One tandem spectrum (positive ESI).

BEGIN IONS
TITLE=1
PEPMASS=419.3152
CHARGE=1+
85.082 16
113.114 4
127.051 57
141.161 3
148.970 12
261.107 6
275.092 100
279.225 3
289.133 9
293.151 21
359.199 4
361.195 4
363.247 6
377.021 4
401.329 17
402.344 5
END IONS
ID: Ion formula probably C26H43O4+. This scan alone may not settle the call. Some main peaks are unassigned, so the spectrum may be mixed. Retention time: 4839 s.

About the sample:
Species: Mus musculus
Instrument: LTQ Orbitrap Velos Pro
This injection: material: lung; treatment: mock inoculation (PBS); time: 1 days; method: lipidomics LC-MS/MS positive mode, LTQ Orbitrap Velos Pro
Study: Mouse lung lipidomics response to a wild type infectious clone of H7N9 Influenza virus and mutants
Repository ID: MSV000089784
